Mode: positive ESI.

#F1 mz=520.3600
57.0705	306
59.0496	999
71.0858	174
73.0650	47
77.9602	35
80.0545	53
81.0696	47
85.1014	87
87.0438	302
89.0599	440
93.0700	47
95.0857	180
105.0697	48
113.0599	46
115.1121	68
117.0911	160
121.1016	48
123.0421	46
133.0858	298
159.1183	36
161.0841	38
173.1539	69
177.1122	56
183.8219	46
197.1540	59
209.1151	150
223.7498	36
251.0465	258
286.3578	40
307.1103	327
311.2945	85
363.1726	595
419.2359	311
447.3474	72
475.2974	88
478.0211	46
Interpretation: By mass alone: 115.1121 C7H15O+, 95.0857 C7H11+, 89.0599 C4H9O2+, 87.0438 C4H7O2+, 85.1014 C6H13+, 71.0858 C5H11+, 59.0496 C3H7O+, 57.0705 C4H9+. Commonly read as 89.0599 (polyethylene glycol unit), though other structures fit. Retention time: 5.6 min.

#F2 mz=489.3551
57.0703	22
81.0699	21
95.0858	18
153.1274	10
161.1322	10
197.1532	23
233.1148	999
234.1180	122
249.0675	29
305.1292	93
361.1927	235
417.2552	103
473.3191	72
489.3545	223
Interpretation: Likely formula C28H50O5 ([M+Na]+, ion C28H50NaO5+). Confidence 0.90. Retention time: 5.7 min.
Annotated peaks: 233.1148 C12H18NaO3+; 489.3545 precursor

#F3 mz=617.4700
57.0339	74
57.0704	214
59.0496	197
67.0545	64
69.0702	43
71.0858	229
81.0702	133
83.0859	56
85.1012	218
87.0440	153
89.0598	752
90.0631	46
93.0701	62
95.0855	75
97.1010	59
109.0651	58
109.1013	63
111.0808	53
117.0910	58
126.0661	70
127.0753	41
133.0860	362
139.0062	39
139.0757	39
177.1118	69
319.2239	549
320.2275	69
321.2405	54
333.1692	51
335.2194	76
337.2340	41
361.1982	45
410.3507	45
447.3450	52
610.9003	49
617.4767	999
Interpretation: By mass alone: 111.0808 C7H11O+, 109.1013 C8H13+, 97.1010 C7H13+, 95.0855 C7H11+, 93.0701 C7H9+, 89.0598 C4H9O2+, 87.0440 C4H7O2+, 85.1012 C6H13+, 83.0859 C6H11+, 81.0702 C6H9+, 71.0858 C5H11+, 69.0702 C5H9+, 67.0545 C5H7+, 59.0496 C3H7O+, 57.0704 C4H9+, 57.0339 C3H5O+. Commonly read as 89.0598 (polyethylene glycol unit), though other structures fit. Retention time: 5.7 min.

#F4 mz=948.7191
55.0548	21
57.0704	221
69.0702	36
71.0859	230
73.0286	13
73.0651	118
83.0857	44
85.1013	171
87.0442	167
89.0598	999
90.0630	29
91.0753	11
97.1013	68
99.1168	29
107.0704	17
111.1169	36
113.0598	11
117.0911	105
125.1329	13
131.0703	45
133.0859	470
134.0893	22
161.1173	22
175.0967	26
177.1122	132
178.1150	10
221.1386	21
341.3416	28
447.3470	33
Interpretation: Likely formula C48H98O16 ([M+NH4]+, ion C48H102NO16+). Confidence 0.87. Retention time: 5.7 min.
Annotated peaks: 57.0704 C4H9+; 71.0859 C5H11+; 73.0651 C4H9O+; 83.0857 C6H11+; 85.1013 C6H13+; 87.0442 C4H7O2+; 89.0598 C4H9O2+; 97.1013 C7H13+; 117.0911 C6H13O2+; 131.0703 C6H11O3+; 133.0859 C6H13O3+; 177.1122 C8H17O4+
Chance of each structure for C48H98O16 [M+NH4]+: CCCCCCCCCCCCCCCCCCOCCOCCOCCOCCOCCOCCOCCOCCOCCOCCOCCOCCOCCOCCOCCO 48%; something else 52%

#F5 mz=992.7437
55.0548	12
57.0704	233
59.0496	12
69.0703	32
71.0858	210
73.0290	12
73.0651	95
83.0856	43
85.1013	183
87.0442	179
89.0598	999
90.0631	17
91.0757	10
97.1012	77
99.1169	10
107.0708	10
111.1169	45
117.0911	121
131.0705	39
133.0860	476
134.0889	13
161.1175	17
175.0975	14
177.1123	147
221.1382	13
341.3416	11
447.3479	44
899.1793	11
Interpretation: Tentatively CCCCCCCCCCCCCCCCCCOCCOCCOCCOCCOCCOCCOCCOCCOCCOCCOCCOCCOCCOCCOCCOCCO or a related isomer (C50H102O17, [M+NH4]+). Confidence 0.52. Retention time: 5.7 min.
Annotated peaks: 57.0704 C4H9+; 71.0858 C5H11+; 73.0651 C4H9O+; 83.0856 C6H11+; 85.1013 C6H13+; 87.0442 C4H7O2+; 89.0598 C4H9O2+; 97.1012 C7H13+; 111.1169 C8H15+; 117.0911 C6H13O2+; 133.0860 C6H13O3+; 177.1123 C8H17O4+; 447.3479 C28H47O4+
Chance of each structure for C50H102O17 [M+NH4]+: CCCCCCCCCCCCCCCCCCOCCOCCOCCOCCOCCOCCOCCOCCOCCOCCOCCOCCOCCOCCOCCOCCO 40%; CC(C)CCCCCCCCCCCCCCCOCCOCCOCCOCCOCCOCCOCCOCCOCCOCCOCCOCCOCCOCCOCCOCCO 7%; something else 53%

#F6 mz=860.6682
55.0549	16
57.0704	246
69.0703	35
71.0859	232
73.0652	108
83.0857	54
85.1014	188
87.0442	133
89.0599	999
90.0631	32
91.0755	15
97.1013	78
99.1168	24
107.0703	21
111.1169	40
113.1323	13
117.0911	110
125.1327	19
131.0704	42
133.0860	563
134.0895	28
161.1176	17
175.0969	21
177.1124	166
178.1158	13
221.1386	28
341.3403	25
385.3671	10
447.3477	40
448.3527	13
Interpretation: Tentatively CCCCCCCCCCCCCCCCCCOCCOCCOCCOCCOCCOCCOCCOCCOCCOCCOCCOCCOCCO or a related isomer (C44H90O14, [M+NH4]+). Likely class: Organooxygen compounds. Confidence 0.58. Retention time: 5.7 min.
Annotated peaks: 57.0704 C4H9+; 71.0859 C5H11+; 73.0652 C4H9O+; 83.0857 C6H11+; 85.1014 C6H13+; 87.0442 C4H7O2+; 89.0599 C4H9O2+; 97.1013 C7H13+; 117.0911 C6H13O2+; 131.0704 C6H11O3+; 133.0860 C6H13O3+; 177.1124 C8H17O4+; 447.3477 C28H47O4+
Chance of each structure for C44H90O14 [M+NH4]+: CCCCCCCCCCCCCCCCCCOCCOCCOCCOCCOCCOCCOCCOCCOCCOCCOCCOCCOCCO 58%; something else 42%

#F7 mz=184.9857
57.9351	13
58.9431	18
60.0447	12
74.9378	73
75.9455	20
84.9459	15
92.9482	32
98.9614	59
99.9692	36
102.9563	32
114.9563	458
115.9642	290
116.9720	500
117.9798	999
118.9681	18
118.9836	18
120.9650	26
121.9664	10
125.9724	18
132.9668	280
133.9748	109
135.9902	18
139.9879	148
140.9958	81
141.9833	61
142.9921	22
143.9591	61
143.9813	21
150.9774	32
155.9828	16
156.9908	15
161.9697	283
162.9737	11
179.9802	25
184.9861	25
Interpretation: Reads as inorganic or metal-containing ion. Confidence 0.80. Retention time: 5.8 min.

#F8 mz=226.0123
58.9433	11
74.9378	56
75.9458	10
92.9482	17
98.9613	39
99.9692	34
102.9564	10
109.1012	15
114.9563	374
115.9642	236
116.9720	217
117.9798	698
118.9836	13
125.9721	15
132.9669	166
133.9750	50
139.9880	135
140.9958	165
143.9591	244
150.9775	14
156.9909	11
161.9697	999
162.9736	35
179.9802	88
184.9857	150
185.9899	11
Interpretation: Reads as inorganic or metal-containing ion. Confidence 0.80. Retention time: 5.8 min.

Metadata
Organism: Homo sapiens
Mass spectrometer: Q Exactive
Extract: ethanol-water (9:1)
Time: day 5
Material: arm skin swab
Method: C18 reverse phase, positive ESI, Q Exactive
Keywords: SEED, untargeted metabolomics, fecal
Accession: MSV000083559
